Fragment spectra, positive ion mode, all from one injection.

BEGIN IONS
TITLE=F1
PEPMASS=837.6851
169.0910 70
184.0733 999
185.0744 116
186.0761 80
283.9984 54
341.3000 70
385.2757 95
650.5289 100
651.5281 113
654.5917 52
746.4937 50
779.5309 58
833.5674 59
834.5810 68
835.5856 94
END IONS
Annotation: Tentative composition C49H94N2O6P+. Estimated probability 0.51. Observed at 8.4 min.

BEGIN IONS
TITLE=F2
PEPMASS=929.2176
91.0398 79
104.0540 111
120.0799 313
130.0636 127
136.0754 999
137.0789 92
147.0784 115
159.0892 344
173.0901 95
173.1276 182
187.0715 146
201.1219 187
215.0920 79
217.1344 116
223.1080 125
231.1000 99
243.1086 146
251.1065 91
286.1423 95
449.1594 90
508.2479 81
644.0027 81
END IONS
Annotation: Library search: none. No formula scored well. Observed at 5.5 min.

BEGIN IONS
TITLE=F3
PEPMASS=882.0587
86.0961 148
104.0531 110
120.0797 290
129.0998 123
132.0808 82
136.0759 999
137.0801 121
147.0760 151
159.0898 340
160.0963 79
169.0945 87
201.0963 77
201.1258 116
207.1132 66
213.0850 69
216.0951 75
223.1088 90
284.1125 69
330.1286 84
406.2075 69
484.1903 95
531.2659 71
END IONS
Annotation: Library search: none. No formula scored well. Low-mass fragments fit 132.0808 C9H10N+, 86.0961 C5H12N+. Observed at 5.5 min.

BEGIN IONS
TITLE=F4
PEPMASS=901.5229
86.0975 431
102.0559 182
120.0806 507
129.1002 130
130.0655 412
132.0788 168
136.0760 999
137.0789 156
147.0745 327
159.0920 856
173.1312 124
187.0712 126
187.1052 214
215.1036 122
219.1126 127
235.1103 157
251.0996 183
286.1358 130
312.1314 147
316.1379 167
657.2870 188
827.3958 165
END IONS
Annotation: Tentative composition C40H84N2NaO14P2+. Another ion of the same compound would help confirm this. Estimated probability 0.57. Observed at 5.5 min.

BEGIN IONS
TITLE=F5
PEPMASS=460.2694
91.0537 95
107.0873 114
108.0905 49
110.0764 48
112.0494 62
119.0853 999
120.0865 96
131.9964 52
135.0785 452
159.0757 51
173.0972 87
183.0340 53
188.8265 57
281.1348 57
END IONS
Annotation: Tentative composition C26H38NO6+. A better scan would help confirm this. Estimated probability 0.70. Observed at 6.0 min.

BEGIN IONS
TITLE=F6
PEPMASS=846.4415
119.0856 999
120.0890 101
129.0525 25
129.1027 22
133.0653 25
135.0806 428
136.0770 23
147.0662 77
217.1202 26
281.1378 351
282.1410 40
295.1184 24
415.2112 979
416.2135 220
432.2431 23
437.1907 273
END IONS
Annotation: Tentative composition C48H64NO12+. Another ion of the same compound would help confirm this. Estimated probability 0.73. Observed at 6.0 min.

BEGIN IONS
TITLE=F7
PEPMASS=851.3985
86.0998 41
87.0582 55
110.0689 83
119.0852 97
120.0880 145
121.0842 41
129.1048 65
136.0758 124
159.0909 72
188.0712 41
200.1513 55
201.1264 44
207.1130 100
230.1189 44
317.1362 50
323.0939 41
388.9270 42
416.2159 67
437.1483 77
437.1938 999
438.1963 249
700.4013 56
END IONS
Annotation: Tentative composition C48H60NaO12+. A better scan would help confirm this. Estimated probability 0.71. Observed at 6.0 min.

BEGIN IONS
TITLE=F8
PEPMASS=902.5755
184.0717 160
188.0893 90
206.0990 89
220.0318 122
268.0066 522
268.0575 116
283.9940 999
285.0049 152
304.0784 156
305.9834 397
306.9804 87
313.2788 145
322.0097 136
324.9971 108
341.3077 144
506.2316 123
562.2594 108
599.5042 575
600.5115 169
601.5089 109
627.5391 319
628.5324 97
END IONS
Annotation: Peaks explained: 599.5042 C39H67O4+, 305.9834 C5H9NO12P+, 283.9940 C10H7NO7P+. Tentative composition C47H85NO13P+. Estimated probability 0.57. Observed at 9.4 min.

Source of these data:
Mass spectrometer: maXis
This injection: method: C18 reverse phase, ESI positive, maXis Impact HD; run type: blank
Data set: Antibiotic Mice All Tissue
